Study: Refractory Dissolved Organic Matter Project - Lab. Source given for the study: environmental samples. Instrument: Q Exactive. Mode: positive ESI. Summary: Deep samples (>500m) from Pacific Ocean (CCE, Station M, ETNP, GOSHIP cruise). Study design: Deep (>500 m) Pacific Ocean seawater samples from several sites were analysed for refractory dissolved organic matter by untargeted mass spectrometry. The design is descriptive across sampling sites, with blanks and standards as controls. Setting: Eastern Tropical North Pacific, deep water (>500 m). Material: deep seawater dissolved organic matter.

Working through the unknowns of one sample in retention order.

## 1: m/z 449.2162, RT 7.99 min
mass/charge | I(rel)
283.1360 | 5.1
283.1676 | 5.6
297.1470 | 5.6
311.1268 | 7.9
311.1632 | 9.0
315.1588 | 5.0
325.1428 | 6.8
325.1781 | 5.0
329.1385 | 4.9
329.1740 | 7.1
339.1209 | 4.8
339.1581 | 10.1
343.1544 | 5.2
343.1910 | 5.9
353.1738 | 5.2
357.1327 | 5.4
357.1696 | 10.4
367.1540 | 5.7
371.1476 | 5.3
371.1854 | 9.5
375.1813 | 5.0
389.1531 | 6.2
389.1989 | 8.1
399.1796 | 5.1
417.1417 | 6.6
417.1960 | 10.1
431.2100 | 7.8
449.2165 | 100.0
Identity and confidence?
Likely formula C24H32O8 ([M+H]+, ion C24H33O8+).
Fragment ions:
- 283.1676 C19H23O2+
- 297.1470 C19H21O3+
- 311.1632 C20H23O3+
- 315.1588 C19H23O4+
- 325.1781 C21H25O3+
- 329.1740 C20H25O4+
- 339.1581 C21H23O4+
- 353.1738 C22H25O4+ (loss of C2H8O4)
- 357.1696 C21H25O5+ (loss of C3H8O3)
- 367.1540 C22H23O5+ (loss of C2H10O3)
- 371.1476 C21H23O6+ (loss of C3H10O2)
- 399.1796 C23H27O6+ (loss of CH6O2)
- 449.2165 C24H33O8+ (precursor)

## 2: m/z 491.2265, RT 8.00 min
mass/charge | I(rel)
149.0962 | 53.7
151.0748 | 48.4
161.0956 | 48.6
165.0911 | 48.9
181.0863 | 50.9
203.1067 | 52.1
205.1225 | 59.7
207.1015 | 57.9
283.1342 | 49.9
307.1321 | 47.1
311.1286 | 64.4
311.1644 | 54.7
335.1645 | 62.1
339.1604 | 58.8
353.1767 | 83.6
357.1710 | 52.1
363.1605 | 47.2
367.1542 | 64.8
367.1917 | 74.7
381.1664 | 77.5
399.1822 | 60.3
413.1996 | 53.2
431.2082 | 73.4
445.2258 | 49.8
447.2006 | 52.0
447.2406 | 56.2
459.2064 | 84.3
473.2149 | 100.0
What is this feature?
Ion formula probably C26H35O9+. This scan alone may not settle the call.

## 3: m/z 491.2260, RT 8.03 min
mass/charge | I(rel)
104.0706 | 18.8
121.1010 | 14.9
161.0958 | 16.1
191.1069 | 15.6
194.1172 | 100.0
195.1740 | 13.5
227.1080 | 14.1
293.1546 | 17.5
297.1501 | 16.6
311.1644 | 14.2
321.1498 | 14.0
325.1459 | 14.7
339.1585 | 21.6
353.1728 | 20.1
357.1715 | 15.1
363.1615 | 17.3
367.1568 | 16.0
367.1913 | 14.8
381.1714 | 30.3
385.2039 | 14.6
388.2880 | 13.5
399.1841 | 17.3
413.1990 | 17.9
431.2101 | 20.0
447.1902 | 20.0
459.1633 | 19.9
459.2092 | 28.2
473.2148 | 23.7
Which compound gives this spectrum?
Ion formula probably C26H35O9+. This scan alone may not settle the call.

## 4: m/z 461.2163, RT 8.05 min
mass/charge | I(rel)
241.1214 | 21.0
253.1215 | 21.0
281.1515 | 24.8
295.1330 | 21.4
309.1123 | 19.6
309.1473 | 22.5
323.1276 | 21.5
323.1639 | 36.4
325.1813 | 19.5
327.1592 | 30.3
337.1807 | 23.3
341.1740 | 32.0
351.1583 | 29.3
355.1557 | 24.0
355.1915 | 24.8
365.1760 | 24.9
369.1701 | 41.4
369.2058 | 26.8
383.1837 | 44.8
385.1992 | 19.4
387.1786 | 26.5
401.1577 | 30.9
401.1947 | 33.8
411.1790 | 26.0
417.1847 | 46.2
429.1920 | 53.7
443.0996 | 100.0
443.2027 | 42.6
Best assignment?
Ion formula C25H33O8+; adduct and structure open. This scan alone may not settle the call.
Fragment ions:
- 241.1214 C16H17O2+
- 253.1215 C17H17O2+
- 281.1515 C19H21O2+
- 309.1473 C20H21O3+
- 323.1639 C21H23O3+
- 341.1740 C21H25O4+
- 351.1583 C22H23O4+
- 369.2058 C23H29O4+ (loss of C2H4O4)
- 383.1837 C23H27O5+ (loss of C2H6O3)
- 385.1992 C23H29O5+ (loss of C2H4O3)
- 387.1786 C22H27O6+ (loss of C3H6O2)
- 401.1577 C22H25O7+ (loss of C3H8O)
- 401.1947 C23H29O6+ (loss of C2H4O2)
- 411.1790 C24H27O6+ (loss of CH6O2)
- 443.2027 C25H31O7+ (loss of H2O)

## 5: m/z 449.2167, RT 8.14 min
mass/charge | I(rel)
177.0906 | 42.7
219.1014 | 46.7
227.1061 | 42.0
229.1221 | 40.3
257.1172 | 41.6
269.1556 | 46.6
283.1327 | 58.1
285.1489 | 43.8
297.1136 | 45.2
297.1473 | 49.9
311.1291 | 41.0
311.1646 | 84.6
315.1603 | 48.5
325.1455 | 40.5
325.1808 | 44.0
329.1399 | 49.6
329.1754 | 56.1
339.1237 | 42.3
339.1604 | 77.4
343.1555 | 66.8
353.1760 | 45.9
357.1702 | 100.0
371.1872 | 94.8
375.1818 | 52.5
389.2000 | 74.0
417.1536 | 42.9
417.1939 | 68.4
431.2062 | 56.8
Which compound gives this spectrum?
Ion formula C24H33O8+; adduct and structure open. This scan alone may not settle the call.

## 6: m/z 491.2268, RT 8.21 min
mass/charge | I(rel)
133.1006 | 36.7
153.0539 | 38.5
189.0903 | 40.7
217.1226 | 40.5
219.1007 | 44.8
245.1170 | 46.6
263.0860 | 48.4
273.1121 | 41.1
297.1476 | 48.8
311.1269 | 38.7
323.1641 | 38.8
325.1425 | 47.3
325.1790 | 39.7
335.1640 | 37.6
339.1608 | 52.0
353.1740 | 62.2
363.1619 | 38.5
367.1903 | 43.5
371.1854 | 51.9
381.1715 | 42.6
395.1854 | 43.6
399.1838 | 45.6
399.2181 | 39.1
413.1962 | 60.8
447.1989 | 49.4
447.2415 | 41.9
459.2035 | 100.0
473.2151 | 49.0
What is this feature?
Ion formula probably C26H35O9+.
Fragment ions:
- 133.1006 C10H13+
- 153.0539 C8H9O3+
- 189.0903 C12H13O2+
- 219.1007 C13H15O3+
- 245.1170 C15H17O3+
- 273.1121 C16H17O4+
- 297.1476 C19H21O3+
- 311.1269 C19H19O4+
- 323.1641 C21H23O3+
- 325.1425 C20H21O4+
- 325.1790 C21H25O3+
- 353.1740 C22H25O4+
- 363.1619 C16H27O9+
- 367.1903 C23H27O4+
- 447.1989 C24H31O8+ (loss of C2H4O)
- 473.2151 C26H33O8+ (loss of H2O)

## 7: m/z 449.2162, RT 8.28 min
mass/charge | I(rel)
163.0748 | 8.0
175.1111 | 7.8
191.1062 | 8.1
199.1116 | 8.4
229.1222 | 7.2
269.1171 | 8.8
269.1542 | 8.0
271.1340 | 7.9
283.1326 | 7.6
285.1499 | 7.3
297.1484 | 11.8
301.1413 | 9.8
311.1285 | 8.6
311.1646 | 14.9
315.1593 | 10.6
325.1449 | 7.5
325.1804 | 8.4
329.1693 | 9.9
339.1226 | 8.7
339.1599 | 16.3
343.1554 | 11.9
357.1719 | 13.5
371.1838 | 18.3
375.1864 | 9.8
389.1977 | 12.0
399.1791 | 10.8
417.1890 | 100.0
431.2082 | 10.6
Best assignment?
Losses from the precursor: CH4O to 417.1890. No confident formula. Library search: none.

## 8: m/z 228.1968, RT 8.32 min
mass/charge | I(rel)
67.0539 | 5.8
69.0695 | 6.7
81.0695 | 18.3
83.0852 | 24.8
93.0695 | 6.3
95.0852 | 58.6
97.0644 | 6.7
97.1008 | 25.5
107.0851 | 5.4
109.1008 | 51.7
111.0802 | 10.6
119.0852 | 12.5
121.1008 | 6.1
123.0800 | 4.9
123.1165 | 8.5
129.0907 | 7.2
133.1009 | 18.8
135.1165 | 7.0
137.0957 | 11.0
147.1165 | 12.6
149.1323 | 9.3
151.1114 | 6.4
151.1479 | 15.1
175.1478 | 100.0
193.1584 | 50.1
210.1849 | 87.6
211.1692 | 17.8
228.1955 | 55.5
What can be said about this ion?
Losses from the precursor: NH3 to 211.1692, H2O to 210.1849, H2O + NH3 to 193.1584. By mass alone: 151.1479 C11H19+, 129.0907 C7H13O2+, 123.1165 C9H15+, 111.0802 C7H11O+, 109.1008 C8H13+, 97.1008 C7H13+, 97.0644 C6H9O+, 95.0852 C7H11+, 83.0852 C6H11+, 81.0695 C6H9+, 69.0695 C5H9+, 67.0539 C5H7+. No confident formula. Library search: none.

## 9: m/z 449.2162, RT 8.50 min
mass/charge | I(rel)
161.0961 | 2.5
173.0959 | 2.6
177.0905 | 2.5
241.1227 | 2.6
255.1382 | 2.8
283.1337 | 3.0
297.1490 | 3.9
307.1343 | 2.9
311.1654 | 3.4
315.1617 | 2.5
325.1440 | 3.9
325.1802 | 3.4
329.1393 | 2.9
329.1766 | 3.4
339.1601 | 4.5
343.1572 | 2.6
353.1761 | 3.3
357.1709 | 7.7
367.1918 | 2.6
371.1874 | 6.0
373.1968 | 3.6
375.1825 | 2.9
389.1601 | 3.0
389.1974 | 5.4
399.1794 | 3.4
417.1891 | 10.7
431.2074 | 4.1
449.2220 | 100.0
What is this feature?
Losses from the precursor: CH4O to 417.1891. No confident formula. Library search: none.

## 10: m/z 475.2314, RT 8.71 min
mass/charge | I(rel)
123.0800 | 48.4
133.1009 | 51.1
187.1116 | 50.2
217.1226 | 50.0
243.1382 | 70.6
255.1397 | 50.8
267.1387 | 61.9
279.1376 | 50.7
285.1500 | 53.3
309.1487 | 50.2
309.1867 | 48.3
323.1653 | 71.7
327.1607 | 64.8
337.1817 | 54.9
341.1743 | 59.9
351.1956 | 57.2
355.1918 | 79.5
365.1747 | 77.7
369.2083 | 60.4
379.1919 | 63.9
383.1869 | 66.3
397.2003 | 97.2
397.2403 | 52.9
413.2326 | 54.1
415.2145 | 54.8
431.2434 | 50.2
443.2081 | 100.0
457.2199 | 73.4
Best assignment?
Ion formula C26H35O8+; adduct and structure open. This scan alone may not settle the call.

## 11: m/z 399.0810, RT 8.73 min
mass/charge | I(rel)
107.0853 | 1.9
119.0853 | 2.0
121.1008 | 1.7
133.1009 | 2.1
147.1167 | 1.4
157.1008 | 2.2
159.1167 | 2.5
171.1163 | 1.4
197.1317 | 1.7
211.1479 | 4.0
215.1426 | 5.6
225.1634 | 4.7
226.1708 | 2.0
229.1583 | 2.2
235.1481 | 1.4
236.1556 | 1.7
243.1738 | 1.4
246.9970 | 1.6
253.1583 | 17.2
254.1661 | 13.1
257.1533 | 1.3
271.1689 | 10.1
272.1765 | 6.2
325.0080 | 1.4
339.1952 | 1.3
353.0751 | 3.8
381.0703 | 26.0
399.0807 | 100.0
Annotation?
Losses from the precursor: H2O to 381.0703, CH2O2 to 353.0751. By mass alone: 171.1163 C13H15+, 159.1167 C12H15+, 157.1008 C12H13+, 147.1167 C11H15+, 133.1009 C10H13+, 121.1008 C9H13+, 119.0853 C9H11+, 107.0853 C8H11+. No confident formula. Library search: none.

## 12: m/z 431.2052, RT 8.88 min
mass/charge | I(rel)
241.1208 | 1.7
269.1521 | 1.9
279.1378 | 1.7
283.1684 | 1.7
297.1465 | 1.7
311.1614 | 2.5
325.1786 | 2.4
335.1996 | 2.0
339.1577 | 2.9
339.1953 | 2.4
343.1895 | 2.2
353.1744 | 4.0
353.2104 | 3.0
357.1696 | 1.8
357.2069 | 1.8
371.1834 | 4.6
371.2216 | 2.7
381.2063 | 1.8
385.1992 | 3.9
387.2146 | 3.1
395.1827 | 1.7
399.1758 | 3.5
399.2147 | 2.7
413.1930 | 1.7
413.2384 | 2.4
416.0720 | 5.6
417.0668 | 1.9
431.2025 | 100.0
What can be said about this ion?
Ion formula C24H31O7+; adduct and structure open.
Possible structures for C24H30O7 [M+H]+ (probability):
- COC(=O)C1CC23OC2C(=O)CCC3(C)C23OC2CC2(C)C(CCC24CCC(=O)O4)C13, p=0.19
- COC(=O)C1CC2=CC(=O)CCC2(C)C23OC2CC2(C)C(CCC24CC(O)C(=O)O4)C13, p=0.18
- COC(=O)C1CC2=COC(=O)CCC2(C)C23OC2CC2(C)C(CCC24CCC(=O)O4)C13, p=0.04
- COC(=O)C1C(O)C2=CC(=O)CCC2(C)C23OC2CC2(C)C(CCC24CCC(=O)O4)C13, p=0.03
- none of these, p=0.56
Fragment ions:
- 241.1208 C16H17O2+
- 269.1521 C18H21O2+
- 279.1378 C19H19O2+
- 283.1684 C19H23O2+
- 297.1465 C19H21O3+
- 325.1786 C21H25O3+
- 335.1996 C23H27O2+ (loss of CH4O5)
- 339.1577 C21H23O4+ (loss of C3H8O3)
- 339.1953 C22H27O3+ (loss of C2H4O4)
- 343.1895 C21H27O4+ (loss of C3H4O3)
- 353.1744 C22H25O4+ (loss of C2H6O3)
- 353.2104 C23H29O3+ (loss of CH2O4)
- 357.1696 C21H25O5+ (loss of C3H6O2)
- 371.1834 C22H27O5+ (loss of C2H4O2)
- 385.1992 C23H29O5+ (loss of CH2O2)
- 387.2146 C23H31O5+ (loss of CO2)
- 395.1827 C24H27O5+ (loss of 2 H2O)
- 413.1930 C24H29O6+ (loss of H2O)
- 431.2025 C24H31O7+ (precursor)

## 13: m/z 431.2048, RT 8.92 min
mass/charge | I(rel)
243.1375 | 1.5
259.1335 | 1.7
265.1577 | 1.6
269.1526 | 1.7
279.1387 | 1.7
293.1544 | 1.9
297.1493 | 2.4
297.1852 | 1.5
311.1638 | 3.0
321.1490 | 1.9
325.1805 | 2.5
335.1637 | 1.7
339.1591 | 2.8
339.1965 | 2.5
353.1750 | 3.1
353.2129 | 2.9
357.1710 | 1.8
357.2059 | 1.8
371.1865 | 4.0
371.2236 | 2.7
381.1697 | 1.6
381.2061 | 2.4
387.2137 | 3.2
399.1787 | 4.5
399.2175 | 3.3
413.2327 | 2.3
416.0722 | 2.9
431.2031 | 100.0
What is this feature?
Ion formula C24H31O7+; adduct and structure open. This scan alone may not settle the call.

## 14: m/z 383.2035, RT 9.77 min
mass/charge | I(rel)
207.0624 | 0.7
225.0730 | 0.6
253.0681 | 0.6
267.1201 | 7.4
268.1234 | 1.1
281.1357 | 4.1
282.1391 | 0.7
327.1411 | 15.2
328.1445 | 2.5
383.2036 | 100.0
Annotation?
[M+Na]+ of C18H32O7, probably Tributyl citrate, CCCCOC(=O)CC(O)(CC(=O)OCCCC)C(=O)OCCCC. Class: Carboxylic acids and derivatives.
Possible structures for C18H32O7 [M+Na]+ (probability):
- Tributyl citrate, CCCCOC(=O)CC(O)(CC(=O)OCCCC)C(=O)OCCCC, p=0.86
- tris(2-methylpropyl) 2-hydroxypropane-1,2,3-tricarboxylate, CC(C)COC(=O)CC(O)(CC(=O)OCC(C)C)C(=O)OCC(C)C, p=0.06
- none of these, p=0.08
Fragment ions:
- 207.0624 C9H12NaO4+
- 253.0681 C10H14NaO6+
- 267.1201 C12H20NaO5+
- 281.1357 C13H22NaO5+
- 327.1411 C14H24NaO7+ (loss of C4H8)
- 383.2036 C18H32NaO7+ (precursor)

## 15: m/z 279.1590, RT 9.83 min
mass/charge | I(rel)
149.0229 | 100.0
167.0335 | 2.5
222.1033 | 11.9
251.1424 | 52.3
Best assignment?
Likely formula C16H22O4 ([M+H]+, ion C16H23O4+). Class: Benzene and substituted derivatives.
Possible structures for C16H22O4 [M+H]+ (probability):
- Dibutyl phthalate, CCCCOC(=O)c1ccccc1C(=O)OCCCC, p=0.30
- Diisobutyl phthalate, CC(C)COC(=O)c1ccccc1C(=O)OCC(C)C, p=0.17
- none of these, p=0.53
Fragment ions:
- 149.0229 C8H5O3+

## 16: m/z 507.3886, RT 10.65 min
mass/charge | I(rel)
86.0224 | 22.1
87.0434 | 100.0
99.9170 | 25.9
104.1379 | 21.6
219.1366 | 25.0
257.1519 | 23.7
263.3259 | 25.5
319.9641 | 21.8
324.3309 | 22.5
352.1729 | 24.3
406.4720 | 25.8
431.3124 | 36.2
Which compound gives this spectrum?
Ion formula C27H55O8+; adduct and structure open. This scan alone may not settle the call.

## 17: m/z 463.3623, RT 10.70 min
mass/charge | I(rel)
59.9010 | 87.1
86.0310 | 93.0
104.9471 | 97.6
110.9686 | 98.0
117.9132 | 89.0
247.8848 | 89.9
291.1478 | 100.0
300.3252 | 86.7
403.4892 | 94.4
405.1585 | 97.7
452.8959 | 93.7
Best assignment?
Ion formula probably C25H51O7+. This scan alone may not settle the call.

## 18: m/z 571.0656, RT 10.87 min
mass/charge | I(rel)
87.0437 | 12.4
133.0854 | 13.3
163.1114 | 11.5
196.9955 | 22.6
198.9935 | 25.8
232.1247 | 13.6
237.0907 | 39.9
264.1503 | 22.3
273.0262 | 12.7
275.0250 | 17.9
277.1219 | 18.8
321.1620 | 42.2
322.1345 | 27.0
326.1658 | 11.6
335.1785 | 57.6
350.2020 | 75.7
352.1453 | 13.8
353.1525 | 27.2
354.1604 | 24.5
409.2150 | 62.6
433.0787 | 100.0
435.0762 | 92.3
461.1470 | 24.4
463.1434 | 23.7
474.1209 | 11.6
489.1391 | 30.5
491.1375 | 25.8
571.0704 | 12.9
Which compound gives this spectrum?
By mass alone: 163.1114 C11H15O+, 133.0854 C6H13O3+, 87.0437 C4H7O2+. No confident formula. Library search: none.

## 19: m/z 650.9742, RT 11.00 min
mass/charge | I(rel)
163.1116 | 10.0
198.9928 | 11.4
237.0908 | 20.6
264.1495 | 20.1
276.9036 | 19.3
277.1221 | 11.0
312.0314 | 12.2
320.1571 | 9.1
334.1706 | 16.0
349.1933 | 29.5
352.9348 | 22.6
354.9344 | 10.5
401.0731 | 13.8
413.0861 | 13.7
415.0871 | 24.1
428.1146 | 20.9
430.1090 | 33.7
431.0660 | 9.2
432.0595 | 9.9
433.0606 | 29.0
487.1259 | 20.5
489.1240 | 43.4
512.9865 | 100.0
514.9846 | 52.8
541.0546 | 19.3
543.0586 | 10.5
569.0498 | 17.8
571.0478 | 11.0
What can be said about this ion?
By mass alone: 163.1116 C11H15O+. No confident formula. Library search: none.
